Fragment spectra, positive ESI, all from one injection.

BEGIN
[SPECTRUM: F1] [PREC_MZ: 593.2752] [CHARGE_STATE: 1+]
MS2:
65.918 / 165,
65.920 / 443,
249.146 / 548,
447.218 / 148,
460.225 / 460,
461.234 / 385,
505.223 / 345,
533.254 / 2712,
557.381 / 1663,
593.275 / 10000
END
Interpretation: Mass differences fit C2H4O2 to 533.254, C5H8O4 to 461.234. No formula scored well. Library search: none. tR 11.0 min.

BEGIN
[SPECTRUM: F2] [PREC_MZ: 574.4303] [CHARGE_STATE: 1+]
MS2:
57.070 / 1318 C4H9+,
95.086 / 1266 C7H11+,
121.101 / 1573 C9H13+,
139.112 / 1505 C9H15O+,
163.111 / 2001 C11H15O+,
227.128 / 1768 C12H19O4+,
245.138 / 5024 C12H21O5+,
301.164 / 3955,
313.273 / 10000,
539.393 / 6543 C31H55O7+ (loss of H2O + NH3)
END
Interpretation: The ion is C31H60NO8+. tR 11.2 min.

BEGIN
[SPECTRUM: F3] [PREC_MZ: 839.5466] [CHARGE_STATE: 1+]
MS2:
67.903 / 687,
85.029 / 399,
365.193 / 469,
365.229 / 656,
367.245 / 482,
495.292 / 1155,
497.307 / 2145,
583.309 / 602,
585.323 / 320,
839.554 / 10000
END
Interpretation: Low-mass fragments fit 85.029 C4H5O2+. No formula scored well. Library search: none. tR 11.3 min.

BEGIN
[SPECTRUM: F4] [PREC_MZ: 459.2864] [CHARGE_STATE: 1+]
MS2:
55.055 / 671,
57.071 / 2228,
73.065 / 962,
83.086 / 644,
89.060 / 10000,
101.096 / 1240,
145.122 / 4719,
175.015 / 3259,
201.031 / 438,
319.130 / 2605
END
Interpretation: Formula candidates: C24H44O6P+ (86% of fragment height); C26H44KO4+ (86% of fragment height); C29H40NaO3+ (86% of fragment height). The first would be C24H43O6P as [M+H]+. Assuming C24H44O6P+: main product ions: 319.130 C14H24O6P+, 201.031 C8H10O4P+, 175.015 C6H8O4P+, 145.122 C8H17O2+, 101.096 C6H13O+, 83.086 C6H11+, 73.065 C4H9O+, 57.071 C4H9+, 55.055 C4H7+. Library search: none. tR 10.9 min.

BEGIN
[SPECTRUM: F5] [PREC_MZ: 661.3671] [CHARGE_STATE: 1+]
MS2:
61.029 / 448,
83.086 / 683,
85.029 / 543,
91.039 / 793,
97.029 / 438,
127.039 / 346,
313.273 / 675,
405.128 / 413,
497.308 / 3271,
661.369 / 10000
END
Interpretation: Low-mass fragments fit 127.039 C6H7O3+, 97.029 C5H5O2+, 91.039 C3H7O3+, 85.029 C4H5O2+, 83.086 C6H11+. No formula scored well. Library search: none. tR 11.3 min.

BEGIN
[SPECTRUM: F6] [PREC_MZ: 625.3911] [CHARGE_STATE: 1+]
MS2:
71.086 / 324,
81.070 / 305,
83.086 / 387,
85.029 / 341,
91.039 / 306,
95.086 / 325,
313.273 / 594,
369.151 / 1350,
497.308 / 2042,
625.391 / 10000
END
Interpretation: Low-mass fragments fit 95.086 C7H11+, 91.039 C3H7O3+, 85.029 C4H5O2+, 83.086 C6H11+, 81.070 C6H9+, 71.086 C5H11+. Formula candidates: C38H57O5S+ (85% of fragment height). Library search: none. tR 11.4 min.

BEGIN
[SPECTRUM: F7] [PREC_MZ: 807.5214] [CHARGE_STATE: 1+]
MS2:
85.029 / 284 C4H5O2+,
91.039 / 235 C3H7O3+,
97.029 / 267 C5H5O2+,
313.273 / 350,
333.203 / 1022 C18H30NaO4+,
495.292 / 478 C25H44NaO8+,
497.308 / 2389 C25H46NaO8+,
511.287 / 231 C25H44NaO9+,
551.281 / 776,
807.522 / 10000 C43H76NaO12+ (precursor)
END
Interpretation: Ion formula probably C43H76NaO12+. tR 11.4 min.

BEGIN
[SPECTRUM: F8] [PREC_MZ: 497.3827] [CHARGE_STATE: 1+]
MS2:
57.071 / 2224 C4H9+,
71.086 / 2002 C5H11+,
83.086 / 1836 C6H11+,
85.102 / 1405 C6H13+,
95.086 / 1761 C7H11+,
97.101 / 4348 C7H13+,
107.086 / 1412 C8H11+,
125.096 / 6108 C8H13O+,
203.127 / 3774 C10H19O4+,
497.383 / 10000 C29H53O6+ (precursor)
END
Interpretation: Ion formula probably C29H53O6+. tR 11.2 min.

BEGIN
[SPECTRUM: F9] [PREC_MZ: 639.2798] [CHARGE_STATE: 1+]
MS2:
71.031 / 410,
465.228 / 1980,
479.243 / 508,
480.251 / 1056,
503.243 / 1688 C31H35O6+ (loss of C5H4N4O),
521.254 / 1311,
565.243 / 10000 C33H33N4O5+ (loss of C3H6O2),
580.266 / 1890,
607.254 / 1241 C35H35N4O6+ (loss of CH4O),
639.280 / 8306 C36H39N4O7+ (precursor)
END
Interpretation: Ion formula probably C36H39N4O7+. tR 11.1 min.

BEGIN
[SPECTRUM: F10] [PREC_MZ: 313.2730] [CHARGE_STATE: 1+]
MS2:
57.034 / 1254 C3H5O+,
57.071 / 4041 C4H9+,
69.070 / 1375 C5H9+,
71.086 / 3242 C5H11+,
81.070 / 1843 C6H9+,
83.086 / 1483 C6H11+,
85.102 / 2372 C6H13+,
95.086 / 2305 C7H11+,
97.101 / 1287 C7H13+,
313.273 / 10000 C19H37O3+ (precursor)
END
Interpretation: Likely the lipid MG 16:0 (C19H38O4, [M+H-H2O]+). tR 11.4 min.

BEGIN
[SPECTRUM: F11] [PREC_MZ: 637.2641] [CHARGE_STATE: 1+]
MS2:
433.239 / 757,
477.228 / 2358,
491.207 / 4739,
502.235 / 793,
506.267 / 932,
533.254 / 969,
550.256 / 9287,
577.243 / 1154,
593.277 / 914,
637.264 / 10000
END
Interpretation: Mass differences fit C6H10O4 to 491.207. Formula candidates: C35H41O11+ (100% of fragment height); C27H47N2O11P2+ (100% of fragment height). The first would be C35H40O11 as [M+H]+. Assuming C35H41O11+: fragment formulas: 593.277 C34H41O9+, 577.243 C33H37O9+, 533.254 C32H37O7+, 491.207 C29H31O7+, 477.228 C29H33O6+, 433.239 C28H33O4+. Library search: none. tR 11.2 min.

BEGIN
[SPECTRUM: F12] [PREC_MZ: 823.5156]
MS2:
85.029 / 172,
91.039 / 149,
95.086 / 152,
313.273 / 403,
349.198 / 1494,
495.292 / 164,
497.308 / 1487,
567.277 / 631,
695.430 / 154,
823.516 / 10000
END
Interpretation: Low-mass fragments fit 95.086 C7H11+, 91.039 C3H7O3+, 85.029 C4H5O2+. No formula scored well. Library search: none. tR 11.3 min.

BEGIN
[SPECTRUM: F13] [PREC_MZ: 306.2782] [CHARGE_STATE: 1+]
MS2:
57.071 / 226 C4H9+,
71.086 / 188 C5H11+,
85.102 / 106,
96.081 / 64,
96.880 / 91,
110.060 / 2961 C6H8NO+ (loss of C14H28),
123.068 / 106,
124.076 / 1107 C7H10NO+ (loss of C13H26),
306.278 / 10000 C20H36NO+ (precursor)
END
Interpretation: Tentatively 4-(tetradecylamino)phenol, CCCCCCCCCCCCCCNc1ccc(O)cc1 or a related isomer (C20H35NO, [M+H]+). Class: Organonitrogen compounds. tR 11.2 min.
Chance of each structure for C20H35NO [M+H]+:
- 62% 4-(tetradecylamino)phenol, CCCCCCCCCCCCCCNc1ccc(O)cc1
- 9% CCCCCCCCCCCCCNc1ccc(OC)cc1
- 8% 4-(12-methyltridecylamino)phenol, CC(C)CCCCCCCCCCCNc1ccc(O)cc1
- 21% not listed

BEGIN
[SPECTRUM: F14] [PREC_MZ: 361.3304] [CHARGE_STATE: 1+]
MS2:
57.034 / 267,
57.071 / 10000 C4H9+,
59.050 / 4102 C3H7O+,
69.071 / 289,
71.086 / 8960 C5H11+,
85.102 / 5854 C6H13+,
97.102 / 320,
99.117 / 627 C7H15+,
113.133 / 504 C8H17+,
117.091 / 796 C6H13O2+
END
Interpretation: Tentatively 1-[1-(1-dodecoxypropan-2-yloxy)propan-2-yloxy]propan-2-ol, CCCCCCCCCCCCOCC(C)OCC(C)OCC(C)O or a related isomer (C21H44O4, [M+H]+). Class: Organooxygen compounds. tR 11.4 min.
Chance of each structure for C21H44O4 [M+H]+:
- 53% 1-[1-(1-dodecoxypropan-2-yloxy)propan-2-yloxy]propan-2-ol, CCCCCCCCCCCCOCC(C)OCC(C)OCC(C)O
- 8% 2-[2-(2-dodecoxypropoxy)propoxy]propan-1-ol, CCCCCCCCCCCCOC(C)COC(C)COC(C)CO
- 39% not listed

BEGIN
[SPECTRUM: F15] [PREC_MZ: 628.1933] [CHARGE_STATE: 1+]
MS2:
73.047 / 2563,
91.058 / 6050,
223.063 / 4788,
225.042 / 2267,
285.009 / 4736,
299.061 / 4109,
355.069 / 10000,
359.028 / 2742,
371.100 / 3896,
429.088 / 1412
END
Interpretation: Likely siloxane background ion. tR 11.3 min.

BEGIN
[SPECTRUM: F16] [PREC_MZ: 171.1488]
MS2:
55.055 / 400 C4H7+ (loss of C5H12N2O),
72.045 / 3022 C3H6NO+ (loss of C6H13N),
83.086 / 967 C6H11+ (loss of C3H8N2O),
89.071 / 5449 C3H9N2O+ (loss of C6H10),
96.880 / 322,
97.101 / 220 C7H13+ (loss of C2H6N2O),
171.149 / 10000 C9H19N2O+ (precursor)
END
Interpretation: C9H19N2O+; most likely C9H18N2O as [M+H]+. No structure assigned. tR 11.2 min.
Chance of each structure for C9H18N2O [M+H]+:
- 28% 3-Cyclohexyl-1,1-dimethylurea, CN(C)C(=O)NC1CCCCC1
- 72% not listed

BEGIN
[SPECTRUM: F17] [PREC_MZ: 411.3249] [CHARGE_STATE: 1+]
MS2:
69.070 / 2781 C5H9+,
81.070 / 944 C6H9+,
83.086 / 1082 C6H11+,
96.880 / 936,
173.096 / 6147 C12H13O+,
175.111 / 2500 C12H15O+,
191.106 / 10000 C12H15O2+,
215.142 / 1205 C15H19O+ (loss of C13H24O),
393.314 / 3848,
411.327 / 5737 C28H43O2+ (precursor)
END
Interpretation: Tentatively CC(C)C(C)C=CC(C)C1CCC2C3=C(CCC21C)C1(C)CCC(O)CC1=CC3=O or a related isomer (C28H42O2, [M+H]+). Class: Steroids and steroid derivatives. tR 11.5 min.
Chance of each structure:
- 26% CC(C)C(C)C=CC(C)C1CCC2C3=C(CCC21C)C1(C)CCC(O)CC1=CC3=O as [M+H]+
- 4% Ergosterol peroxide, CC(C)C(C)C=CC(C)C1CCC2C1(C)CCC1C23C=CC2(CC(O)CCC12C)OO3 as [M+H-H2O]+
- 70% not listed

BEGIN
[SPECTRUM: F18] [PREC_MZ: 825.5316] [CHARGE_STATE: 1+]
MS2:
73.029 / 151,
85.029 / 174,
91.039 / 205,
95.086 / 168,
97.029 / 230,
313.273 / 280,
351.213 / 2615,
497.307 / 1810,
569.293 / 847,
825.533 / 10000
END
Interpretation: Low-mass fragments fit 97.029 C5H5O2+, 95.086 C7H11+, 91.039 C3H7O3+, 85.029 C4H5O2+, 73.029 C3H5O2+. No formula scored well. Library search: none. tR 11.2 min.

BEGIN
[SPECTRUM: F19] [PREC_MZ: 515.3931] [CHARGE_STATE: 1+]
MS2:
57.070 / 1678 C4H9+,
71.086 / 1606 C5H11+,
95.085 / 1431 C7H11+,
97.101 / 2668 C7H13+,
125.096 / 4333 C8H13O+,
203.127 / 2766 C10H19O4+,
259.153 / 3936 C13H23O5+,
313.273 / 10000,
497.383 / 3376 C29H53O6+ (loss of H2O),
515.393 / 4019 C29H55O7+ (precursor)
END
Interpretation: C29H55O7+; most likely C29H54O7 as [M+H]+. No structure assigned. Class: Glycerolipids. tR 11.2 min.
Chance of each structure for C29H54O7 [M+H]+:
- 6% CCCCCCCCCCCCCCCC(=O)OCC(CO)OC(=O)CCCCCCCC(=O)OC (in silico)
- 5% CCCCCCCCCCCCCCCC(=O)OC(CO)COC(=O)CCCCCCCC(=O)OC (in silico)
- 89% not listed

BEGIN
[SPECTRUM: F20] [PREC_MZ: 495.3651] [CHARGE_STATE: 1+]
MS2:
67.055 / 603 C5H7+,
69.070 / 622 C5H9+,
81.070 / 804 C6H9+,
83.086 / 941 C6H11+,
95.086 / 630 C7H11+,
97.101 / 1619 C7H13+,
107.086 / 670 C8H11+,
125.096 / 2174 C8H13O+,
203.127 / 1219 C10H19O4+,
495.366 / 10000 C29H51O6+ (precursor)
END
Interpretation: Ion formula probably C29H51O6+. tR 11.3 min.

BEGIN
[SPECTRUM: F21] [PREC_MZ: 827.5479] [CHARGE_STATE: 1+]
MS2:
85.029 / 232 C4H5O2+,
91.039 / 224 C3H7O3+,
91.947 / 219,
91.950 / 453,
97.029 / 215 C5H5O2+,
313.273 / 239 C19H37O3+,
353.229 / 703 C18H34NaO5+,
497.308 / 2445 C25H46NaO8+,
571.309 / 1027 C27H48NaO11+,
827.548 / 10000 C43H80NaO13+ (precursor)
END
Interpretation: Ion formula probably C43H80NaO13+. tR 11.0 min.

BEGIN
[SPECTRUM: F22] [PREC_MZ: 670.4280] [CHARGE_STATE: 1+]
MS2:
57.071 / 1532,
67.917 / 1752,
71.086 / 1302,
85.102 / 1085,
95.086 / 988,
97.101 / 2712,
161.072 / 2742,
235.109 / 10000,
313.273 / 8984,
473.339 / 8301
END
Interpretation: Formula candidates: C32H65NO11P+ (75% of fragment height). Assuming C32H65NO11P+: fragments: 473.339 C26H50O5P+, 313.273 C19H37O3+, 235.109 C10H20O4P+, 97.101 C7H13+, 95.086 C7H11+, 85.102 C6H13+, 71.086 C5H11+, 57.071 C4H9+. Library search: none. tR 11.5 min.

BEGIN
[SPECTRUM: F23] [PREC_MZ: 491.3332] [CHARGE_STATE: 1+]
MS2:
67.883 / 690,
67.885 / 298,
96.881 / 214,
225.109 / 10000 C10H18NaO4+,
289.213 / 259,
491.334 / 7393 C27H48NaO6+ (precursor)
END
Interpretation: Ion formula probably C27H48NaO6+. Another ion of the same compound would help confirm this. tR 11.3 min.

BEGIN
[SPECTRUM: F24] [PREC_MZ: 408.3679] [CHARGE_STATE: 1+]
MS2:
57.071 / 3875 C4H9+,
59.050 / 881 C3H7O+,
71.086 / 3284 C5H11+,
85.102 / 2649 C6H13+,
89.060 / 10000,
103.076 / 786 C5H11O2+,
107.071 / 1093 C4H11O3+,
133.086 / 4373,
195.123 / 9546 C8H19O5+,
391.341 / 1254 C22H47O5+ (loss of NH3)
END
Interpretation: C22H50NO5+; most likely C22H46O5 as [M+NH4]+. No structure assigned. Class: Organooxygen compounds. tR 11.0 min.
Chance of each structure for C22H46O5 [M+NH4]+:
- 29% 2-[2-[2-(2-tetradecoxyethoxy)ethoxy]ethoxy]ethanol, CCCCCCCCCCCCCCOCCOCCOCCOCCO
- 3% CCCCCCCCCCCCC(C)OCCOCCOCCOCCO (in silico)
- 68% not listed

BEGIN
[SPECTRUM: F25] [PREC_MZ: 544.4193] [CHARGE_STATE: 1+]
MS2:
67.989 / 4639 C3O2+•,
81.070 / 3203 C6H9+,
95.086 / 2661 C7H11+,
99.081 / 2280 C6H11O+,
109.101 / 2742 C8H13+,
203.127 / 2874 C10H19O4+,
277.216 / 10000 C18H29O2+,
291.231 / 3008,
309.242 / 7773,
323.258 / 2883 C20H35O3+
END
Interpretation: Ion formula probably C30H58NO7+. tR 11.2 min.

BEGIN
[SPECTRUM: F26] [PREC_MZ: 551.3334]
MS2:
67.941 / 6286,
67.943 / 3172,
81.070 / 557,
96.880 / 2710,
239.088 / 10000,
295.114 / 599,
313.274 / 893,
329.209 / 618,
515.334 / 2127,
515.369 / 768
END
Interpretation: The ion is C29H52KO7+. Another ion of the same compound would help confirm this. tR 11.3 min.

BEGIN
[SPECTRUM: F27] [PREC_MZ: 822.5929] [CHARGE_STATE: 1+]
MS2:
81.070 / 937 C6H9+,
95.086 / 1057 C7H11+,
109.101 / 1758 C8H13+,
229.143 / 3110 C12H21O4+,
277.216 / 993 C18H29O2+,
313.273 / 10000 C19H37O3+,
467.373 / 4094 C28H51O5+,
507.404 / 2905,
589.483 / 1708,
607.493 / 939
END
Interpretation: C43H84NO13+; most likely C43H80O13 as [M+NH4]+. No structure assigned. tR 11.0 min.

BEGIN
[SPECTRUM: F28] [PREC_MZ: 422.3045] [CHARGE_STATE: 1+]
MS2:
376.299 / 10000 C27H38N+ (loss of CH2O2),
376.356 / 302,
404.294 / 5913 C28H38NO+ (loss of H2O),
422.304 / 4741 C28H40NO2+ (precursor)
END
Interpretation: C28H40NO2+; most likely C28H39NO2 as [M+H]+. No structure assigned. Class: Prenol lipids. tR 11.5 min.

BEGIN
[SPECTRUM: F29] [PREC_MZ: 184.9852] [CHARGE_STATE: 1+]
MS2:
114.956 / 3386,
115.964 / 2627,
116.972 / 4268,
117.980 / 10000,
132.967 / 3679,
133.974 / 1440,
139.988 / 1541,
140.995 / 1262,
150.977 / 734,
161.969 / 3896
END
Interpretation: Likely inorganic or metal-containing ion. tR 11.1 min.

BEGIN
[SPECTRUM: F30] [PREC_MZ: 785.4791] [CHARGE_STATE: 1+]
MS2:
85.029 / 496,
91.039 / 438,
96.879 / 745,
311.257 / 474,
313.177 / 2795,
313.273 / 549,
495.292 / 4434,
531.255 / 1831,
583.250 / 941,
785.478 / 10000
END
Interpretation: Low-mass fragments fit 91.039 C3H7O3+, 85.029 C4H5O2+. No formula scored well. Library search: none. tR 11.4 min.

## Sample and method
Source given for the study: environmental samples
Study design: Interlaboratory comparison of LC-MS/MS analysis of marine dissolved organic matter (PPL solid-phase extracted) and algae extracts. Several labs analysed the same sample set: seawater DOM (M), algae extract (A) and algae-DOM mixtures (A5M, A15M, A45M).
Preparation in this study: PPL solid-phase extraction of DOM; reversed-phase LC-MS/MS, mostly positive mode, on Orbitrap instruments (Q Exactive, Q Exactive HF, LTQ Orbitrap Elite, ID-X).
Method: laboratory 9
Extract: PPL solid-phase extraction
Material: algae extract
Project: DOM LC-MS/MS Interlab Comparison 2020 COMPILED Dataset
